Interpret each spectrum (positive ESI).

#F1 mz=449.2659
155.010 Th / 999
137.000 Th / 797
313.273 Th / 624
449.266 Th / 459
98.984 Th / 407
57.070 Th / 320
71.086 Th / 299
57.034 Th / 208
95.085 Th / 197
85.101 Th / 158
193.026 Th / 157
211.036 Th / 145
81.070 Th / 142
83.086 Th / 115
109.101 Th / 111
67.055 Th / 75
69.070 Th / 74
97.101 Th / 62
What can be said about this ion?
Low-mass fragments fit 109.101 C8H13+, 97.101 C7H13+, 95.085 C7H11+, 85.101 C6H13+, 83.086 C6H11+, 81.070 C6H9+, 71.086 C5H11+, 69.070 C5H9+, 67.055 C5H7+, 57.070 C4H9+, 57.034 C3H5O+. Candidate ion formulas, none certain: C22H42O7P+ (100% of fragment height). Eluted at 6.3 min.

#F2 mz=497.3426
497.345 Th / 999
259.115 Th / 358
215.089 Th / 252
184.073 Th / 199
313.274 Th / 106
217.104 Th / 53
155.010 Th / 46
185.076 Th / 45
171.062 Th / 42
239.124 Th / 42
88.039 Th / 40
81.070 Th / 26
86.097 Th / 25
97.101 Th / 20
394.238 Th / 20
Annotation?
The ion is C24H51NO7P+. The selected precursor is its M+1 isotope peak. Eluted at 6.2 min.

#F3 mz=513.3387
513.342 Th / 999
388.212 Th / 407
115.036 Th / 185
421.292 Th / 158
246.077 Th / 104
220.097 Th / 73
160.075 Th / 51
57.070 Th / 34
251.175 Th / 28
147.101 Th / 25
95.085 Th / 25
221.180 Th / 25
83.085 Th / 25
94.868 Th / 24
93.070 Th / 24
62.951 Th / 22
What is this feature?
Low-mass fragments fit 160.075 C10H10NO+, 147.101 C7H15O3+, 95.085 C7H11+, 93.070 C7H9+, 83.085 C6H11+. Eluted at 6.2 min.

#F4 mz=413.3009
145.061 Th / 999 <C5H9N2O3+>
116.034 Th / 182 <C4H6NO3+>
413.301 Th / 102 <C22H41N2O5+ (precursor)>
395.290 Th / 90 <C22H39N2O4+>
187.071 Th / 32
Which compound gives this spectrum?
Best ion formula, uncertain: C22H41N2O5+. Likely class: Carboxylic acids and derivatives. This scan alone may not settle the call. (p = 0.78). Eluted at 6.3 min.

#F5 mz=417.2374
417.238 Th / 999 <C19H39NaO6P+ (precursor)>
215.179 Th / 251 <C16H23+>
205.024 Th / 183 <C5H11NaO5P+>
273.221 Th / 105
309.240 Th / 102 <C17H34NaO3+>
109.101 Th / 99 <C8H13+>
148.997 Th / 86 <C2H7NaO4P+>
81.070 Th / 71 <C6H9+>
127.112 Th / 65 <C8H15O+>
125.096 Th / 54 <C8H13O+>
123.117 Th / 52 <C9H15+>
399.325 Th / 49
95.085 Th / 47 <C7H11+>
105.070 Th / 42 <C8H9+>
159.117 Th / 41 <C12H15+>
119.085 Th / 41 <C9H11+>
371.194 Th / 35
133.101 Th / 35 <C10H13+>
Which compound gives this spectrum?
Likely formula C19H39O6P ([M+Na]+, ion C19H39NaO6P+). This scan alone may not settle the call. (p = 0.78). Eluted at 6.6 min.

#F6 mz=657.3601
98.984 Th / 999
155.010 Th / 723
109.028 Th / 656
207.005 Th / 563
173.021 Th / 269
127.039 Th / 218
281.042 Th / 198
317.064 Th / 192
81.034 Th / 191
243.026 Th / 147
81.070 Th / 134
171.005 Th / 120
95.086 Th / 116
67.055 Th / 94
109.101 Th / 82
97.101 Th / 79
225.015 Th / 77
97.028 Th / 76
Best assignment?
Low-mass fragments fit 127.039 C6H7O3+, 109.101 C8H13+, 109.028 C6H5O2+, 97.101 C7H13+, 97.028 C5H5O2+, 95.086 C7H11+, 81.070 C6H9+, 81.034 C5H5O+, 67.055 C5H7+. Candidate ion formulas, none certain: C32H58KO11+ (97% of fragment height); C35H54NaO10+ (92% of fragment height). Eluted at 6.6 min.

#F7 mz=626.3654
292.300 Th / 999 <C20H38N+>
286.068 Th / 452 <C8H17NO8P+>
534.318 Th / 308 <C26H49NO8P+>
310.310 Th / 258 <C20H40NO+>
62.060 Th / 165 <C2H8NO+>
390.277 Th / 146 <C20H41NO4P+>
86.060 Th / 141 <C4H8NO+>
207.005 Th / 122 <C6H8O6P+>
98.984 Th / 111 <H4O4P+>
109.028 Th / 100 <C6H5O2+>
268.058 Th / 86 <C8H15NO7P+>
243.027 Th / 75 <C6H12O8P+>
84.081 Th / 73 <C5H10N+>
95.086 Th / 71 <C7H11+>
81.070 Th / 59 <C6H9+>
142.026 Th / 56 <C2H9NO4P+>
225.016 Th / 49 <C6H10O7P+>
67.055 Th / 47 <C5H7+>
Best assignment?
Best ion formula, uncertain: C29H57NO11P+. (p = 0.57). Eluted at 6.4 min.

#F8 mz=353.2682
81.070 Th / 999 <C6H9+>
95.085 Th / 847 <C7H11+>
353.269 Th / 832 <C21H37O4+ (precursor)>
67.055 Th / 807 <C5H7+>
71.086 Th / 661 <C5H11+>
109.101 Th / 656 <C8H13+>
99.080 Th / 564 <C6H11O+>
135.117 Th / 540 <C10H15+>
69.070 Th / 533 <C5H9+>
107.085 Th / 500 <C8H11+>
261.221 Th / 457 <C18H29O+>
93.070 Th / 451 <C7H9+>
97.101 Th / 446 <C7H13+>
279.232 Th / 375 <C18H31O2+>
83.086 Th / 336 <C6H11+>
125.096 Th / 331 <C8H13O+>
147.117 Th / 329 <C11H15+>
79.054 Th / 318 <C6H7+>
Best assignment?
Tentatively the lipid MG 18:3 (C21H36O4, [M+H]+). (p = 0.56). Eluted at 6.4 min.

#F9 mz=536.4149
89.060 Th / 999
107.085 Th / 766 <C8H11+>
133.086 Th / 761
121.101 Th / 716
163.148 Th / 569 <C12H19+>
239.149 Th / 541 <C10H23O6+>
219.211 Th / 407 <C16H27+>
283.174 Th / 405 <C12H27O7+>
135.116 Th / 377 <C10H15+>
195.122 Th / 366 <C8H19O5+>
109.101 Th / 351 <C8H13+>
69.070 Th / 284 <C5H9+>
95.086 Th / 280 <C7H11+>
149.132 Th / 214 <C11H17+>
123.117 Th / 206 <C9H15+>
83.086 Th / 162 <C6H11+>
151.096 Th / 162 <C6H15O4+>
93.070 Th / 149 <C7H9+>
Which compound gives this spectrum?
Likely formula C28H54O8 ([M+NH4]+, ion C28H58NO8+). (p = 0.76). Eluted at 6.2 min.

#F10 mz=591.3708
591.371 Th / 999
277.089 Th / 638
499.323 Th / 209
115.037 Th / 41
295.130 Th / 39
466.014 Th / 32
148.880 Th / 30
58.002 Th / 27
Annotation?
Candidate ion formulas, none certain: C28H56NaO11+ (76% of fragment height). Eluted at 6.2 min.

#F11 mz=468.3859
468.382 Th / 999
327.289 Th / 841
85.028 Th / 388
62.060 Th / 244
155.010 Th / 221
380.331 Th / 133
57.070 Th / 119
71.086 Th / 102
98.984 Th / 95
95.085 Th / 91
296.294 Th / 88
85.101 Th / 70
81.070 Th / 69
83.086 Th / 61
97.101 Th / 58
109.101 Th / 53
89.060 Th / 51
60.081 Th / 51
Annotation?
Low-mass fragments fit 109.101 C8H13+, 97.101 C7H13+, 95.085 C7H11+, 89.060 C4H9O2+, 85.101 C6H13+, 85.028 C4H5O2+, 83.086 C6H11+, 81.070 C6H9+, 71.086 C5H11+, 62.060 C2H8NO+, 60.081 C3H10N+, 57.070 C4H9+. Commonly read as 85.028 (the acylcarnitine marker), though other structures fit. Eluted at 6.5 min.

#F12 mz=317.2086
98.984 Th / 999
109.028 Th / 487 <C6H5O2+>
207.005 Th / 312
173.021 Th / 193
127.039 Th / 165 <C6H7O3+>
81.034 Th / 139 <C5H5O+>
317.208 Th / 132 <C18H30NaO3+ (precursor)>
171.005 Th / 100
97.028 Th / 90 <C5H5O2+>
85.028 Th / 87 <C4H5O2+>
243.026 Th / 70
57.034 Th / 68 <C3H5O+>
155.010 Th / 51
69.034 Th / 51 <C4H5O+>
99.044 Th / 49 <C5H7O2+>
183.005 Th / 40
281.042 Th / 39
225.016 Th / 36
Best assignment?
Likely formula C18H30O3 ([M+Na]+, ion C18H30NaO3+). This scan alone may not settle the call. (p = 0.72). Eluted at 6.5 min.

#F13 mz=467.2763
313.273 Th / 999 <C19H37O3+>
155.010 Th / 534 <C3H8O5P+>
57.070 Th / 229 <C4H9+>
71.086 Th / 201 <C5H11+>
95.085 Th / 161 <C7H11+>
98.984 Th / 150 <H4O4P+>
85.101 Th / 131 <C6H13+>
81.070 Th / 97 <C6H9+>
449.265 Th / 93 <C22H42O7P+>
109.101 Th / 87 <C8H13+>
83.086 Th / 86 <C6H11+>
57.034 Th / 57 <C3H5O+>
137.000 Th / 56 <C3H6O4P+>
69.070 Th / 56 <C5H9+>
97.101 Th / 51 <C7H13+>
239.237 Th / 49 <C16H31O+>
123.117 Th / 44 <C9H15+>
67.055 Th / 43 <C5H7+>
Which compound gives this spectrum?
Best ion formula, uncertain: C22H44O8P+. Likely class: Glycerophospholipids. (p = 0.68). Eluted at 6.3 min.

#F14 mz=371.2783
371.277 Th / 999 <C21H39O5+ (precursor)>
95.085 Th / 507 <C7H11+>
81.070 Th / 461 <C6H9+>
67.055 Th / 382 <C5H7+>
279.232 Th / 357 <C18H31O2+>
109.101 Th / 327 <C8H13+>
69.070 Th / 272 <C5H9+>
135.117 Th / 264 <C10H15+>
353.271 Th / 258
121.101 Th / 231
83.086 Th / 215 <C6H11+>
107.086 Th / 202 <C8H11+>
261.221 Th / 201 <C18H29O+>
93.070 Th / 185 <C7H9+>
97.101 Th / 152 <C7H13+>
125.096 Th / 150 <C8H13O+>
149.132 Th / 139 <C11H17+>
55.055 Th / 125 <C4H7+>
What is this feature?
The ion is C21H39O5+. (p = 0.99). Eluted at 6.4 min.

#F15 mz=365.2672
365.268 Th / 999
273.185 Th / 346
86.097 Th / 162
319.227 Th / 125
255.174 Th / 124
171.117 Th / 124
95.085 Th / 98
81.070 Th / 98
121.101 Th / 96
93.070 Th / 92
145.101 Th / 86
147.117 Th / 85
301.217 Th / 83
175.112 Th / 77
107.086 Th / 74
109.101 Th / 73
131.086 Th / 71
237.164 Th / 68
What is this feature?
Low-mass fragments fit 147.117 C11H15+, 145.101 C11H13+, 131.086 C10H11+, 109.101 C8H13+, 107.086 C8H11+, 95.085 C7H11+, 93.070 C7H9+, 86.097 C5H12N+, 81.070 C6H9+. Commonly read as 86.097 (leucine or isoleucine immonium), though other structures fit. Eluted at 6.2 min.

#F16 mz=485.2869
313.273 Th / 999 <C19H37O3+>
57.070 Th / 122 <C4H9+>
155.010 Th / 117 <C3H8O5P+>
71.086 Th / 107 <C5H11+>
85.101 Th / 87 <C6H13+>
95.085 Th / 83 <C7H11+>
98.984 Th / 72 <H4O4P+>
81.070 Th / 55 <C6H9+>
109.101 Th / 51 <C8H13+>
83.086 Th / 40 <C6H11+>
97.101 Th / 37
449.264 Th / 37
Which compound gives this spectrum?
Tentatively the lipid LPG 16:0 (C22H45O9P, [M+H]+). (p = 0.70). Eluted at 6.4 min.

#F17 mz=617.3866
277.089 Th / 999 <C9H18NaO8+>
617.385 Th / 985 <C30H58NaO11+ (precursor)>
525.338 Th / 211 <C27H50NaO8+>
115.036 Th / 84 <C3H8NaO3+>
277.120 Th / 83
277.060 Th / 71
455.330 Th / 63
109.101 Th / 54 <C8H13+>
555.346 Th / 54
78.874 Th / 47
What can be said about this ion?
Best ion formula, uncertain: C30H58NaO11+. (p = 0.58). Eluted at 6.3 min.

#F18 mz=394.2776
81.070 Th / 999 <C6H9+>
95.086 Th / 905 <C7H11+>
122.027 Th / 803 <C3H8NO2S+>
109.101 Th / 679 <C8H13+>
149.132 Th / 570 <C11H17+>
123.117 Th / 566 <C9H15+>
121.101 Th / 457
135.117 Th / 432 <C10H15+>
107.085 Th / 428 <C8H11+>
69.070 Th / 386 <C5H9+>
93.070 Th / 283 <C7H9+>
137.132 Th / 219 <C10H17+>
163.148 Th / 202 <C12H19+>
217.195 Th / 187 <C16H25+>
177.163 Th / 185 <C13H21+>
273.257 Th / 176 <C20H33+>
203.179 Th / 162 <C15H23+>
97.101 Th / 155 <C7H13+>
What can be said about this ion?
[M+H]+ of C23H39NO2S; best candidate, uncertain: S-geranylgeranyl-cysteine, CC(C)=CCCC(C)=CCCC(C)=CCCC(C)=CCSCC(N)C(=O)O. Likely class: Prenol lipids. (p = 0.59). Eluted at 6.5 min.
Possible structures for C23H39NO2S [M+H]+ (probability): S-geranylgeranyl-cysteine, CC(C)=CCCC(C)=CCCC(C)=CCCC(C)=CCSCC(N)C(=O)O, p=0.59 | CC(C)=CCCC(C)=CCC(C=C(C)CCC=C(C)C)SCC(N)C(=O)O, p=0.06 | CC(C)=CCCC(C)=CCCC(C)=CCCC(C)=CCNC(CS)C(=O)O, p=0.05 | CC(C)=CCCC(C)=CCCC(C)=CCCC(C)=CCOC(=O)C(N)CS, p=0.03 | something else, p=0.27

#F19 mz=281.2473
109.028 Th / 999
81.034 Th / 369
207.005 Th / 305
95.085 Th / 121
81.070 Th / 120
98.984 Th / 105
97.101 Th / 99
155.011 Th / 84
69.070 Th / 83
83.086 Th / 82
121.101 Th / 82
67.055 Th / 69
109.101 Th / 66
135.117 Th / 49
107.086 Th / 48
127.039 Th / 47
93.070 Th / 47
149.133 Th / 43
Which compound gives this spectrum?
The ion is C18H33O2+. This scan alone may not settle the call. Eluted at 6.5 min.

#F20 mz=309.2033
309.203 Th / 999 <C16H30NaO4+ (precursor)>
291.279 Th / 772
245.226 Th / 558
95.085 Th / 518 <C7H11+>
81.070 Th / 498 <C6H9+>
69.070 Th / 477 <C5H9+>
263.237 Th / 435
83.086 Th / 421 <C6H11+>
95.060 Th / 396
109.101 Th / 376 <C8H13+>
97.101 Th / 375 <C7H13+>
67.054 Th / 283 <C5H7+>
133.101 Th / 235 <C10H13+>
161.132 Th / 232 <C12H17+>
121.102 Th / 227
149.132 Th / 226 <C11H17+>
107.086 Th / 226 <C8H11+>
135.117 Th / 218 <C10H15+>
What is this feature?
Likely formula C16H30O4 ([M+Na]+, ion C16H30NaO4+). (p = 0.71). Eluted at 6.4 min.

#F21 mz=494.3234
86.060 Th / 999 <C4H8NO+>
58.066 Th / 290 <C3H8N+>
339.289 Th / 142 <C21H39O3+>
184.037 Th / 49 <C4H11NO5P+>
What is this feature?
Best ion formula, uncertain: C24H49NO7P+. (p = 0.61). Eluted at 6.4 min.

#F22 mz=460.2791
417.237 Th / 999 <C19H39NaO6P+>
176.992 Th / 390 <C3H7NaO5P+>
460.280 Th / 131 <C21H44NNaO6P+ (precursor)>
399.227 Th / 97 <C19H37NaO5P+>
145.998 Th / 75 <C2H6NNaO3P+>
195.003 Th / 67 <C3H9NaO6P+>
120.966 Th / 64
337.271 Th / 42 <C19H38NaO3+>
Identity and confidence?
Tentatively the lipid LPE O-16:1 (C21H44NO6P, [M+Na]+). (p = 0.54). Eluted at 6.4 min.

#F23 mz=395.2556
155.010 Th / 999 <C3H8O5P+>
183.042 Th / 707 <C5H12O5P+>
98.984 Th / 541 <H4O4P+>
97.101 Th / 121 <C7H13+>
69.070 Th / 119 <C5H9+>
83.086 Th / 112 <C6H11+>
57.070 Th / 87 <C4H9+>
57.034 Th / 86 <C3H5O+>
71.086 Th / 66 <C5H11+>
111.117 Th / 51 <C8H15+>
127.015 Th / 41 <C2H8O4P+>
95.085 Th / 40 <C7H11+>
85.101 Th / 38
55.055 Th / 32
Identity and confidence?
Tentatively the lipid LPA O-16:1 (C19H39O6P, [M+H]+). (p = 0.57). Eluted at 6.6 min.

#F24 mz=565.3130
155.010 Th / 999 <C3H8O5P+>
98.984 Th / 735 <H4O4P+>
109.028 Th / 371 <C6H5O2+>
95.085 Th / 241 <C7H11+>
81.070 Th / 240 <C6H9+>
127.039 Th / 190 <C6H7O3+>
207.005 Th / 168 <C6H8O6P+>
109.101 Th / 163 <C8H13+>
67.055 Th / 137 <C5H7+>
81.034 Th / 125 <C5H5O+>
83.086 Th / 116 <C6H11+>
173.021 Th / 112 <C3H10O6P+>
97.028 Th / 102 <C5H5O2+>
69.070 Th / 99 <C5H9+>
97.101 Th / 92 <C7H13+>
121.101 Th / 85
123.117 Th / 83 <C9H15+>
243.026 Th / 76 <C6H12O8P+>
Annotation?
Best ion formula, uncertain: C27H50O10P+. Likely class: Glycerophospholipids. (p = 0.74). Eluted at 6.6 min.

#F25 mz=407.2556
183.042 Th / 999 <C5H12O5P+>
155.010 Th / 834 <C3H8O5P+>
98.984 Th / 348 <H4O4P+>
95.086 Th / 40
81.070 Th / 37
57.070 Th / 31
Which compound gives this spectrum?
The ion is C20H40O6P+. Likely class: Glycerophospholipids. This scan alone may not settle the call. (p = 0.91). Eluted at 6.5 min.

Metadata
Source given for the study: environmental samples
MS platform: Q Exactive
Study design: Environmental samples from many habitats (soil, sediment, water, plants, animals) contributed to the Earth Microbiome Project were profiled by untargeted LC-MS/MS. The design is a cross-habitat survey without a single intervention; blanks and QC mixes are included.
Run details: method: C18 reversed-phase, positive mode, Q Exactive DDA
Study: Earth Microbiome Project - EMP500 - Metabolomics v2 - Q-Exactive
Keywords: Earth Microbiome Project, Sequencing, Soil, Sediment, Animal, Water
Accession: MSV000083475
